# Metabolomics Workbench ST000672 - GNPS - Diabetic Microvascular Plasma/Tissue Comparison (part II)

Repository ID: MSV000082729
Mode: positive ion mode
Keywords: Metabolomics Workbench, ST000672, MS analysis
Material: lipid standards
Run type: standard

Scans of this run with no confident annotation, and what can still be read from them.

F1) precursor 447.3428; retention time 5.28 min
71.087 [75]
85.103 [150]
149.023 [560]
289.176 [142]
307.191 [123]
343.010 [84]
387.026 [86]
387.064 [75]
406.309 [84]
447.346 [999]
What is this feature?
Tentatively CC(CC(=O)OCC(C)(C)C)C1CCC2C3C(O)CC4CC(=O)CCC4(C)C3CCC12C or a related isomer (C28H46O4, [M+H]+). A better scan would help confirm this. Confidence 0.54.
Annotated peaks: 447.346: C28H47O4+ precursor; 307.191: C18H27O4+; 149.023: C8H5O3+; 71.087: C5H11+

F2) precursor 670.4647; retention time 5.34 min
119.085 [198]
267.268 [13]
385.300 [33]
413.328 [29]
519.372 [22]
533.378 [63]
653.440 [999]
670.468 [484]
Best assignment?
C40H64NO7+; most likely C40H60O7 as [M+NH4]+. No structure assigned. Confidence 0.79.
Annotated peaks: 670.468: C40H64NO7+ precursor; 653.440: C40H61O7+ (NH3 lost); 119.085: C9H11+
Structure candidates for C40H60O7 [M+NH4]+, most likely first: 30% CCCCCCCCCCCCCCCCCC(=O)OCC(O)C1OC(c2ccc(C)cc2)OC2COC(c3ccc(C)cc3)OC21; 3% CCCCCCCCCCCCCCCCCC(=O)OCC(O)C1OC(c2ccc(C)c(C)c2)OC2COC(c3ccccc3)OC21 (in silico); 3% CCCCCCCCCCCCCCCC(=O)OCC(O)C1OC(c2ccc(CC)cc2)OC2COC(c3ccc(CC)cc3)OC21 (in silico); 64% not listed

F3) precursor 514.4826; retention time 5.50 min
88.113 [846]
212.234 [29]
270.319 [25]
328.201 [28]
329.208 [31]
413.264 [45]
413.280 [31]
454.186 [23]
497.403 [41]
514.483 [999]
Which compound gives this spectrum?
Fragments with one fitting formula: 88.113 C5H14N+. Ranked ion formulas (unconfirmed): C31H64NO4+, score 0.13.

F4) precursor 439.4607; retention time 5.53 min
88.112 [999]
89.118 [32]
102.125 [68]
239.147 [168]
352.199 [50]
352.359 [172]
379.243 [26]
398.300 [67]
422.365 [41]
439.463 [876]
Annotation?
Best ion formula, uncertain: C28H59N2O+. A better scan would help confirm this. Confidence 0.74.
Annotated peaks: 439.463: C28H59N2O+ precursor; 352.359: C23H46NO+ (C5H13N lost); 88.112: C5H14N+

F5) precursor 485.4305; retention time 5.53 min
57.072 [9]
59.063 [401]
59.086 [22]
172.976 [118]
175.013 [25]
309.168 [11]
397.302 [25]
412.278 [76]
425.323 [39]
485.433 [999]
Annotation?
Best ion formula, uncertain: C28H57N2O4+. Another ion of the same compound would help confirm this.

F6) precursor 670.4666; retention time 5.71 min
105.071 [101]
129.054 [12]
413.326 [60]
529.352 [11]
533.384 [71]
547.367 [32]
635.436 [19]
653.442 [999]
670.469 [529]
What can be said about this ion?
Tentatively CCCCCCCCCCCCCCCCCC(=O)OCC(O)C1OC(c2ccc(C)cc2)OC2COC(c3ccc(C)cc3)OC21 or a related isomer (C40H60O7, [M+NH4]+). Confidence 0.59.
Annotated peaks: 670.469: C40H64NO7+ precursor; 653.442: C40H61O7+ (NH3 lost); 533.384: C32H53O6+; 413.326: C24H45O5+; 105.071: C8H9+
Structure candidates for C40H60O7 [M+NH4]+, most likely first: 59% CCCCCCCCCCCCCCCCCC(=O)OCC(O)C1OC(c2ccc(C)cc2)OC2COC(c3ccc(C)cc3)OC21; 41% not listed

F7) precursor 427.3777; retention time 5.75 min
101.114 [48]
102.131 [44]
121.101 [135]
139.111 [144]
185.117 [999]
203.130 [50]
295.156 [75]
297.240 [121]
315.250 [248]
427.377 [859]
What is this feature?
C26H51O4+; most likely C26H50O4 as [M+H]+. No structure assigned. A better scan would help confirm this. Confidence 0.93.
Annotated peaks: 427.377: C26H51O4+ precursor; 297.240: C18H33O3+; 203.130: C10H19O4+; 185.117: C10H17O3+; 139.111: C9H15O+; 121.101: C9H13+
Structure candidates for C26H50O4 [M+H]+, most likely first: 30% Dioctyl sebacate, CCCCCCCCOC(=O)CCCCCCCCC(=O)OCCCCCCCC; 13% bis (2ethylhexyl) sebacate, CCCCC(CC)COC(=O)CCCCCCCCC(=O)OCC(CC)CCCC; 4% bis(6-methylheptyl) decanedioate, CC(C)CCCCCOC(=O)CCCCCCCCC(=O)OCCCCCC(C)C; 53% not listed

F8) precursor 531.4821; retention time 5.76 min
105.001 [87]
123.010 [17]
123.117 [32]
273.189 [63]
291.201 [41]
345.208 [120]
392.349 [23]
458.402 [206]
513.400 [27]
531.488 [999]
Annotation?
Unassigned.

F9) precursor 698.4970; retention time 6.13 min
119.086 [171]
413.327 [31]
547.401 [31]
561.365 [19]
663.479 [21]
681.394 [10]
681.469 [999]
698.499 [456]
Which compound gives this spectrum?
Best ion formula, uncertain: C42H68NO7+. Confidence 0.58.
Annotated peaks: 698.499: C42H68NO7+ precursor; 681.469: C42H65O7+ (NH3 lost); 119.086: C9H11+
Structure candidates for C42H64O7 [M+NH4]+, most likely first: 14% CCCCCCCCCCCCCCCCCC(=O)OCC(O)C1OC(c2ccc(C)c(C)c2)OC2COC(c3ccc(C)c(C)c3)OC21; 86% not listed

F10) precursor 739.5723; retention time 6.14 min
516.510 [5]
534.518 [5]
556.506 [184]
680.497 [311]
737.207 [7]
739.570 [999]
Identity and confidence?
C40H81N2NaO6P+; most likely C40H81N2O6P as [M+Na]+. No structure assigned. Confidence 0.88.
Annotated peaks: 739.570: C40H81N2NaO6P+ precursor; 680.497: C37H72NNaO6P+ (C3H9N lost)

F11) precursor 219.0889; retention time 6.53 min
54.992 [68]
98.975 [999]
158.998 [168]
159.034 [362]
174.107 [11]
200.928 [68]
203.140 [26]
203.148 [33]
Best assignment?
Reads as metal adduct ion. Confidence 0.71.

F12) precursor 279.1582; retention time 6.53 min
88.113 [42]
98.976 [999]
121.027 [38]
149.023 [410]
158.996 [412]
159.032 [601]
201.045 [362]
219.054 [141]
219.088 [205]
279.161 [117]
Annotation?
Reads as calcium adduct ion (CaC10H27N2O4+). Confidence 0.73.

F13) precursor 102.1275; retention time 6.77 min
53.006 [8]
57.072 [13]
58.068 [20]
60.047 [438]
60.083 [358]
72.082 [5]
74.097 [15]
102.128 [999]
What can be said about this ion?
Best ion formula, uncertain: C6H16N+.

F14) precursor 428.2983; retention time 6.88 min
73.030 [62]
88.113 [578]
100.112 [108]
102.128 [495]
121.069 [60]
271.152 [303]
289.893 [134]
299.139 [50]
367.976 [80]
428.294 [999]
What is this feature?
Fragments with one fitting formula: 102.128 C6H16N+, 100.112 C6H14N+, 88.113 C5H14N+. Ranked ion formulas (unconfirmed): C23H42NO6+, score 0.35.

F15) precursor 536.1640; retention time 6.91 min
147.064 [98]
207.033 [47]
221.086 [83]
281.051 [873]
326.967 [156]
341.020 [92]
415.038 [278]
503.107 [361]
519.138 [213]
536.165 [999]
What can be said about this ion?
Reads as siloxane background ion. Confidence 0.95.

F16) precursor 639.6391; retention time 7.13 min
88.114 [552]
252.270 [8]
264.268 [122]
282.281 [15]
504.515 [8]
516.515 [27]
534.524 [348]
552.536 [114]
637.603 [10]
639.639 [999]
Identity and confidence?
Fragments with one fitting formula: 88.114 C5H14N+. Ranked ion formulas (unconfirmed): C40H83N2O3+, score 0.46.

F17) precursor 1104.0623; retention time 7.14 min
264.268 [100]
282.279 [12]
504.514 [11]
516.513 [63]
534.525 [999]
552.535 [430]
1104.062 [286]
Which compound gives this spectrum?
Best ion formula, uncertain: C70H139N2O6+. Much of the strong signal is not assigned to this ion.

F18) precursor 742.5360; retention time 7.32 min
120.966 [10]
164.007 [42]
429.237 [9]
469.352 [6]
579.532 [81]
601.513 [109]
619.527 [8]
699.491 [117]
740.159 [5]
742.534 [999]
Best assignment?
Tentatively the lipid PE 34:0 (C39H78NO8P, [M+Na]+). Confidence 0.66.
Annotated peaks: 742.534: C39H78NNaO8P+ precursor; 699.491: C37H73NaO8P+ (C2H5N lost); 619.527: C37H72NaO5+; 429.237: C20H39NaO6P+; 164.007: C2H8NNaO4P+

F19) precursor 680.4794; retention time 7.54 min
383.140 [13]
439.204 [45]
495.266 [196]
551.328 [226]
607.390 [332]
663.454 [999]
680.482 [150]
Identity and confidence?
[M+NH4]+ of C42H63O4P; probably Tris(2,4-di-tert-butylphenyl)phosphate, CC(C)(C)c1ccc(OP(=O)(Oc2ccc(C(C)(C)C)cc2C(C)(C)C)Oc2ccc(C(C)(C)C)cc2C(C)(C)C)c(C(C)(C)C)c1 or a near isomer. Confidence 0.78.
Annotated peaks: 680.482: C42H67NO4P+ precursor; 663.454: C42H64O4P+ (NH3 lost); 607.390: C38H56O4P+ (C4H11N lost); 551.328: C34H48O4P+; 495.266: C30H40O4P+; 439.204: C26H32O4P+
Structure candidates for C42H63O4P [M+NH4]+, most likely first: 36% Tris(2,4-di-tert-butylphenyl)phosphate, CC(C)(C)c1ccc(OP(=O)(Oc2ccc(C(C)(C)C)cc2C(C)(C)C)Oc2ccc(C(C)(C)C)cc2C(C)(C)C)c(C(C)(C)C)c1; 4% tris(3,5-ditert-butylphenyl) phosphate, CC(C)(C)c1cc(OP(=O)(Oc2cc(C(C)(C)C)cc(C(C)(C)C)c2)Oc2cc(C(C)(C)C)cc(C(C)(C)C)c2)cc(C(C)(C)C)c1; 60% not listed

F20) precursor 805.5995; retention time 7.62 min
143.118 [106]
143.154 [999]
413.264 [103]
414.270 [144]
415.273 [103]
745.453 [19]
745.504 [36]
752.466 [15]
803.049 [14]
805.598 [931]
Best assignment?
Best ion formula, uncertain: C47H83NO7P+. The selected precursor is its M+1 isotope peak.

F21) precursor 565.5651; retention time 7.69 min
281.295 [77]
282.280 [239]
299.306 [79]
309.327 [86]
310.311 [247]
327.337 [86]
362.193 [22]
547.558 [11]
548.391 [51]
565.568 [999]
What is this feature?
[M+H]+ of C36H72N2O2; probably N-[2-(hexadecanoylamino)ethyl]octadecanamide, CCCCCCCCCCCCCCCCCC(=O)NCCNC(=O)CCCCCCCCCCCCCCC or a near isomer. Likely class: Fatty Acyls. Confidence 0.73.
Annotated peaks: 565.568: C36H73N2O2+ precursor; 547.558: C36H71N2O+ (H2O lost); 327.337: C20H43N2O+; 310.311: C20H40NO+; 309.327: C20H41N2+; 299.306: C18H39N2O+; 282.280: C18H36NO+; 281.295: C18H37N2+
Structure candidates for C36H72N2O2 [M+H]+, most likely first: 73% N-[2-(hexadecanoylamino)ethyl]octadecanamide, CCCCCCCCCCCCCCCCCC(=O)NCCNC(=O)CCCCCCCCCCCCCCC; 27% not listed

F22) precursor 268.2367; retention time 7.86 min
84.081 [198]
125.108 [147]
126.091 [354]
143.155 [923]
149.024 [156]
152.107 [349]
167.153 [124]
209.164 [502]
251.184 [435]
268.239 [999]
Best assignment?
Precursor loses C3H9N to 209.164. Fragments with one fitting formula: 143.155 C8H19N2+, 84.081 C5H10N+. Possible markers: 84.081 (lysine or pipecolate immonium).

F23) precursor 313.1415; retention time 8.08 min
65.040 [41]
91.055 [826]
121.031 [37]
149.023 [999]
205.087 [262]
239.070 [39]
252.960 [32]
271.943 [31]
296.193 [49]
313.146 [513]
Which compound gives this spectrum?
[M+H]+ of C19H20O4; probably Benzyl butyl phthalate, CCCCOC(=O)c1ccccc1C(=O)OCc1ccccc1 or a near isomer. Confidence 0.81.
Annotated peaks: 313.146: C19H21O4+ precursor; 205.087: C12H13O3+; 149.023: C8H5O3+; 91.055: C7H7+
Structure candidates for C19H20O4 [M+H]+, most likely first: 45% Benzyl butyl phthalate, CCCCOC(=O)c1ccccc1C(=O)OCc1ccccc1; 55% not listed

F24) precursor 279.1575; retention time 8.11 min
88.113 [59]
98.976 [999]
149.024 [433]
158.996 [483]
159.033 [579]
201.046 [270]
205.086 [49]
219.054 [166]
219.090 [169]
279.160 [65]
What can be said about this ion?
Reads as calcium adduct ion (CaC10H27N2O4+). Confidence 0.73.

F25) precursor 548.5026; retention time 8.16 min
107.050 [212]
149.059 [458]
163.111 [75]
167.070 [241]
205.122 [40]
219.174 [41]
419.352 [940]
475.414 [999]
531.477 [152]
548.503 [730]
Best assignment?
[M+NH4]+ of C35H62O3; probably Irganox 1076, CCCCCCCCCCCCCCCCCCOC(=O)CCc1cc(C(C)(C)C)c(O)c(C(C)(C)C)c1 or a near isomer. Confidence 0.87.
Annotated peaks: 548.503: C35H66NO3+ precursor; 531.477: C35H63O3+ (NH3 lost); 475.414: C31H55O3+ (C4H11N lost); 419.352: C27H47O3+; 219.174: C15H23O+; 205.122: C13H17O2+; 167.070: C9H11O3+; 163.111: C11H15O+; 149.059: C9H9O2+; 107.050: C7H7O+
Structure candidates for C35H62O3 [M+NH4]+, most likely first: 39% Irganox 1076, CCCCCCCCCCCCCCCCCCOC(=O)CCc1cc(C(C)(C)C)c(O)c(C(C)(C)C)c1; 3% octadecyl 3-(2,3-ditert-butyl-4-hydroxyphenyl)propanoate, CCCCCCCCCCCCCCCCCCOC(=O)CCc1ccc(O)c(C(C)(C)C)c1C(C)(C)C; 58% not listed

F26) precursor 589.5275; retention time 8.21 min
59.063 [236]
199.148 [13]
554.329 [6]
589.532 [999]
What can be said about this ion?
Composition C37H69N2O3+; not identified further. Another ion of the same compound would help confirm this.

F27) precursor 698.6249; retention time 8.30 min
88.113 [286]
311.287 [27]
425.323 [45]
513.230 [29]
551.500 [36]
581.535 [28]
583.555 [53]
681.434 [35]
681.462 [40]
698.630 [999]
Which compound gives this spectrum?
Best ion formula, uncertain: C42H84NO6+. Another ion of the same compound would help confirm this. Confidence 0.64.
Annotated peaks: 698.630: C42H84NO6+ precursor; 581.535: C40H69O2+; 551.500: C35H67O4+; 88.113: C5H14N+

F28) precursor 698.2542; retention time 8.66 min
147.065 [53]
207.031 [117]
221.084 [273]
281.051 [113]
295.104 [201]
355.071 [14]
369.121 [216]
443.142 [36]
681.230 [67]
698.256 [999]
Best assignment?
Reads as siloxane background ion. Confidence 0.95.

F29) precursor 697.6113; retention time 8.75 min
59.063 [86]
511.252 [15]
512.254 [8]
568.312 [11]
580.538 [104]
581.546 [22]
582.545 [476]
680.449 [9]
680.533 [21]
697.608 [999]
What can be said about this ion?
Reads as inorganic or metal-containing ion. Confidence 0.80.

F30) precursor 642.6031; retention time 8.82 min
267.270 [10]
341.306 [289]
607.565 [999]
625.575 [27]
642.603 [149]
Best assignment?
Best ion formula, uncertain: C39H80NO5+.
Annotated peaks: 642.603: C39H80NO5+ precursor; 607.565: C39H75O4+ (H2O + NH3 lost); 341.306: C21H41O3+
